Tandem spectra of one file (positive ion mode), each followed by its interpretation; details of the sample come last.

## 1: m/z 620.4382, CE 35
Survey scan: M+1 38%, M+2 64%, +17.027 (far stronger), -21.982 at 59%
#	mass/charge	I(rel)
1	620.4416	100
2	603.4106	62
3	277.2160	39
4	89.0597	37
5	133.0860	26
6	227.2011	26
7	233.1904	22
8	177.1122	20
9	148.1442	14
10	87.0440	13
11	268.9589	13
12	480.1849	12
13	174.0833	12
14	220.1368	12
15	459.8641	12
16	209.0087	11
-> Precursor loses NH3 to 603.4106. Fragments with one fitting formula: 148.1442 C6H18N3O+, 133.0860 C6H13O3+, 89.0597 C4H9O2+, 87.0440 C4H7O2+. Commonly read as 133.0860 (polyethylene glycol unit), 89.0597 (polyethylene glycol unit), though other structures fit. No confident formula. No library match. tR 882 s.

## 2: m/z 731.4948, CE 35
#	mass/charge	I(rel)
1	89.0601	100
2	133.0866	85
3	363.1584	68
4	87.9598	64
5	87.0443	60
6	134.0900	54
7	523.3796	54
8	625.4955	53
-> Ion formula probably C39H71O12+. (p = 0.50) The spectrum may be mixed. tR 879 s.
Fragment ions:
- 363.1584 C23H23O4+
- 133.0866 C6H13O3+
- 89.0601 C4H9O2+
- 87.0443 C4H7O2+

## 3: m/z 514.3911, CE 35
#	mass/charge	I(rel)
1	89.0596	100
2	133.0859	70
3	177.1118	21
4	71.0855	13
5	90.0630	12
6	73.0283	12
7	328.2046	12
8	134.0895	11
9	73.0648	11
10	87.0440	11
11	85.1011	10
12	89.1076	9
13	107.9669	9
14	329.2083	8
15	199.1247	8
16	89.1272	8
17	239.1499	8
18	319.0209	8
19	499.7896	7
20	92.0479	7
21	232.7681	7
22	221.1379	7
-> Fragments with one fitting formula: 133.0859 C6H13O3+, 89.1076 C4H13N2+, 89.0596 C4H9O2+, 87.0440 C4H7O2+, 85.1011 C6H13+, 73.0648 C4H9O+, 73.0283 C3H5O2+, 71.0855 C5H11+. Commonly read as 133.0859 (polyethylene glycol unit), 89.0596 (polyethylene glycol unit), though other structures fit. No confident formula. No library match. The spectrum may be mixed. tR 884 s.

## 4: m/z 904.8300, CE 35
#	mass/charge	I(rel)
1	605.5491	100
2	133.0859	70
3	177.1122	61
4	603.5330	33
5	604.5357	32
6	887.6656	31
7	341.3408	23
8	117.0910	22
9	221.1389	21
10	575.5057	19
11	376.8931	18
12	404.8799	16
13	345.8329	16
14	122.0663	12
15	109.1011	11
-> Likely formula C57H106O6 ([M+NH4]+, ion C57H110NO6+). Likely class: Glycerolipids. (p = 0.88) The spectrum may be mixed. tR 884 s.
Fragment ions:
- 605.5491 C39H73O4+
- 603.5330 C39H71O4+
- 341.3408 C22H45O2+
- 117.0910 C6H13O2+
- 109.1011 C8H13+

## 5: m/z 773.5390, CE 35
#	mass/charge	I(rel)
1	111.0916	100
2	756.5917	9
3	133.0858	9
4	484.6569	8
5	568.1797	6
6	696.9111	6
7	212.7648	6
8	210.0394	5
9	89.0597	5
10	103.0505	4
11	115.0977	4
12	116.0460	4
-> Fragments with one fitting formula: 133.0858 C6H13O3+, 111.0916 C6H11N2+. No confident formula. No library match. The spectrum may be mixed. tR 882 s.

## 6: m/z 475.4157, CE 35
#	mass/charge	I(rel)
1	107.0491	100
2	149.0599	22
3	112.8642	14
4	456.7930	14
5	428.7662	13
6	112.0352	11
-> Tentatively octadecyl 3-(3-tert-butyl-4-hydroxyphenyl)propanoate, CCCCCCCCCCCCCCCCCCOC(=O)CCc1ccc(O)c(C(C)(C)C)c1 or a related isomer (C31H54O3, [M+H]+). Likely class: Fatty Acyls. A better scan would help confirm this. (p = 0.66). tR 879 s.
Possible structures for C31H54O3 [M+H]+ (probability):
- octadecyl 3-(3-tert-butyl-4-hydroxyphenyl)propanoate, CCCCCCCCCCCCCCCCCCOC(=O)CCc1ccc(O)c(C(C)(C)C)c1 0.66
- tetradecyl 3-(3,5-ditert-butyl-4-hydroxyphenyl)propanoate, CCCCCCCCCCCCCCOC(=O)CCc1cc(C(C)(C)C)c(O)c(C(C)(C)C)c1 0.04
- other 0.30
Fragment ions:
- 149.0599 C9H9O2+
- 107.0491 C7H7O+

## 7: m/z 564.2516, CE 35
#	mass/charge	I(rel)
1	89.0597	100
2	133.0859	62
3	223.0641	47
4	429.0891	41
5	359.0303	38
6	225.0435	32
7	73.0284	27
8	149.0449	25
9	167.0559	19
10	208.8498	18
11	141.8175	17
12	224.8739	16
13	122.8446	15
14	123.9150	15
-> Fragments with one fitting formula: 133.0859 C6H13O3+, 89.0597 C4H9O2+, 73.0284 C3H5O2+. Commonly read as 133.0859 (polyethylene glycol unit), 89.0597 (polyethylene glycol unit), though other structures fit. No confident formula. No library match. tR 887 s.

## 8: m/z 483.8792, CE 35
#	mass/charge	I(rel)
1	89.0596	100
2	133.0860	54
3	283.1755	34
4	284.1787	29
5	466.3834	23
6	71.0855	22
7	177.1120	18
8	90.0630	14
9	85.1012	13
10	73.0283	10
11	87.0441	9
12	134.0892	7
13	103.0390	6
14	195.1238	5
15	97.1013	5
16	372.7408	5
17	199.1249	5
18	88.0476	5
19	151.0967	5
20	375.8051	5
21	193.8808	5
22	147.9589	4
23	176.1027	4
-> Fragments with one fitting formula: 133.0860 C6H13O3+, 103.0390 C4H7O3+, 97.1013 C7H13+, 89.0596 C4H9O2+, 87.0441 C4H7O2+, 85.1012 C6H13+, 73.0283 C3H5O2+, 71.0855 C5H11+. Commonly read as 133.0860 (polyethylene glycol unit), 89.0596 (polyethylene glycol unit), though other structures fit. No confident formula. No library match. The spectrum may be mixed. tR 882 s.

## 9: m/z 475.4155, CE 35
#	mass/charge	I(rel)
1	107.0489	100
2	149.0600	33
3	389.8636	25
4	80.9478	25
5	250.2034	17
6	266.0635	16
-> Tentatively octadecyl 3-(3-tert-butyl-4-hydroxyphenyl)propanoate, CCCCCCCCCCCCCCCCCCOC(=O)CCc1ccc(O)c(C(C)(C)C)c1 or a related isomer (C31H54O3, [M+H]+). Likely class: Fatty Acyls. A better scan would help confirm this. (p = 0.66). tR 886 s.
Possible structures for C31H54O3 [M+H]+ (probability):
- octadecyl 3-(3-tert-butyl-4-hydroxyphenyl)propanoate, CCCCCCCCCCCCCCCCCCOC(=O)CCc1ccc(O)c(C(C)(C)C)c1 0.66
- tetradecyl 3-(3,5-ditert-butyl-4-hydroxyphenyl)propanoate, CCCCCCCCCCCCCCOC(=O)CCc1cc(C(C)(C)C)c(O)c(C(C)(C)C)c1 0.04
- other 0.30
Fragment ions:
- 149.0600 C9H9O2+
- 107.0489 C7H7O+

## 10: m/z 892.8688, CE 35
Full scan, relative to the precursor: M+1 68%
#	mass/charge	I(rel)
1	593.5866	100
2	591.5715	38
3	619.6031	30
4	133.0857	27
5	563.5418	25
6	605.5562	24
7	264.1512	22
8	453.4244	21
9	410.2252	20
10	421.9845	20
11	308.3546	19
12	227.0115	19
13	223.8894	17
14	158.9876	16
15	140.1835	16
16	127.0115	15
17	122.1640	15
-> Ion formula probably C57H114NO5+. tR 878 s.

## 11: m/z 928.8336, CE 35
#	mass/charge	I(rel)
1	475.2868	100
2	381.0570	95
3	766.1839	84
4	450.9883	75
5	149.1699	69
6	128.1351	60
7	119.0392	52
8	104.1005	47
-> Ion formula probably C59H110NO6+. Much of the strong signal is not assigned to this ion. tR 887 s.

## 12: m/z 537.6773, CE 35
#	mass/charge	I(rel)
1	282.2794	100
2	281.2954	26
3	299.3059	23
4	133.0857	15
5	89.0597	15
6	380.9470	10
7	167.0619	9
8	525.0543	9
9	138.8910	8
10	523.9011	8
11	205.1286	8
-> Fragments with one fitting formula: 133.0857 C6H13O3+, 89.0597 C4H9O2+. No confident formula. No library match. The spectrum may be mixed. tR 887 s.

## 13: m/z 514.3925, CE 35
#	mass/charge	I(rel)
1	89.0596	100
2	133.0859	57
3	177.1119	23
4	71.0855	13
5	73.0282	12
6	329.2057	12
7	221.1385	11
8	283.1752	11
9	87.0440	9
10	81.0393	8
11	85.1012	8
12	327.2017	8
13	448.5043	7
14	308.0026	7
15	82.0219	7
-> Tentatively CCCCCCCCCOCCOCCOCCOCCOCCOCCOCCOCCO or a related isomer (C25H52O9, [M+NH4]+). Likely class: Organooxygen compounds. (p = 0.51). tR 887 s.
Possible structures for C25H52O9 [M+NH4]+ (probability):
- CCCCCCCCCOCCOCCOCCOCCOCCOCCOCCOCCO 0.36
- other 0.64
Fragment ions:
- 327.2017 C14H31O8+
- 283.1752 C12H27O7+
- 221.1385 C10H21O5+
- 177.1119 C8H17O4+
- 133.0859 C6H13O3+
- 89.0596 C4H9O2+
- 87.0440 C4H7O2+
- 85.1012 C6H13+
- 73.0282 C3H5O2+
- 71.0855 C5H11+

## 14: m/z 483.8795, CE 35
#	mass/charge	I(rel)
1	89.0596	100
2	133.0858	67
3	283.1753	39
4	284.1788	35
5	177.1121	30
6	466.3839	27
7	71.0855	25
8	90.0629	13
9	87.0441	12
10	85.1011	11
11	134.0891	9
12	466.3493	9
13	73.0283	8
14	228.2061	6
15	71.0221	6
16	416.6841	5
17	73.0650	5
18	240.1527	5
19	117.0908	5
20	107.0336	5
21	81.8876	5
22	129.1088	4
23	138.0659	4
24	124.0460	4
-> Fragments with one fitting formula: 133.0858 C6H13O3+, 89.0596 C4H9O2+, 87.0441 C4H7O2+, 85.1011 C6H13+, 73.0283 C3H5O2+, 71.0855 C5H11+. Commonly read as 133.0858 (polyethylene glycol unit), 89.0596 (polyethylene glycol unit), though other structures fit. No confident formula. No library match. The spectrum may be mixed. tR 885 s.

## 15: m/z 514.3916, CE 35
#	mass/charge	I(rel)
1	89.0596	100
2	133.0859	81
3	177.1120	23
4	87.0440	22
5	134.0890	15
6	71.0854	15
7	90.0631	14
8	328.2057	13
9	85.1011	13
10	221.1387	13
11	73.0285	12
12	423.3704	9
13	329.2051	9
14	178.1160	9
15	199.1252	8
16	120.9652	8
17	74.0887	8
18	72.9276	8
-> Fragments with one fitting formula: 133.0859 C6H13O3+, 89.0596 C4H9O2+, 87.0440 C4H7O2+, 85.1011 C6H13+, 73.0285 C3H5O2+, 71.0854 C5H11+. Commonly read as 133.0859 (polyethylene glycol unit), 89.0596 (polyethylene glycol unit), though other structures fit. No confident formula. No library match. tR 880 s.

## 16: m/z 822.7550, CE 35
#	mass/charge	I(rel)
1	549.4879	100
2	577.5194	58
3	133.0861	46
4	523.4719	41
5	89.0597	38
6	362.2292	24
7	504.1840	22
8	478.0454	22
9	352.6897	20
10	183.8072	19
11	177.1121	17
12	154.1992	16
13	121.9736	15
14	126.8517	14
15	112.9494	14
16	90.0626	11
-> Likely formula C51H96O6 ([M+NH4]+, ion C51H100NO6+). Likely class: Glycerolipids. A better scan would help confirm this. (p = 0.93) The spectrum may be mixed. tR 883 s.
Fragment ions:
- 577.5194 C37H69O4+
- 549.4879 C35H65O4+
- 523.4719 C33H63O4+

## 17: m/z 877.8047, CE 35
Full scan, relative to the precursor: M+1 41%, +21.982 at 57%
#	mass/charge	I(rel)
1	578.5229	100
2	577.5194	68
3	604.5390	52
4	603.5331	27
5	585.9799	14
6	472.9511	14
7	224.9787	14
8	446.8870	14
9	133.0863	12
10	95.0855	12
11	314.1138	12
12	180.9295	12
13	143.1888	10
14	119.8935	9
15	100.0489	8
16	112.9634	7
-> Composition C55H106NO6+; not identified further. What was isolated is the M+1 isotope of that ion. tR 885 s.

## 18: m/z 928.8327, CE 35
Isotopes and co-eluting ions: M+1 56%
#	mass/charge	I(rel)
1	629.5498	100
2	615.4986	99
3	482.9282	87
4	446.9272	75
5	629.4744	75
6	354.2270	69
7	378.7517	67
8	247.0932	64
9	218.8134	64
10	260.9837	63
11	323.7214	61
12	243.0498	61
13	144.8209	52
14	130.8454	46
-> Composition C59H110NO6+; not identified further. Much of the strong signal is not assigned to this ion. tR 881 s.

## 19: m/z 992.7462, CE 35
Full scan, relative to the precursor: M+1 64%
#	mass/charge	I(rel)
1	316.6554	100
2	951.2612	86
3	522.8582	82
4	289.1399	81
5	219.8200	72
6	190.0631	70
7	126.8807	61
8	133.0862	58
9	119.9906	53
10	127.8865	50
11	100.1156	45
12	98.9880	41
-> Composition C50H106NO17+; not identified further. A better scan would help confirm this. Much of the strong signal is not assigned to this ion. tR 886 s.

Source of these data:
Sample origin: Homo sapiens
Instrument: Obitrap ID-X Tribrid
Method: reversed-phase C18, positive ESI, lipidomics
Material: tibial bone
Decomposition stage: Fresh
Time: 2-10 days (fresh, pre-placement)
Clinical group: deceased body donor
Study: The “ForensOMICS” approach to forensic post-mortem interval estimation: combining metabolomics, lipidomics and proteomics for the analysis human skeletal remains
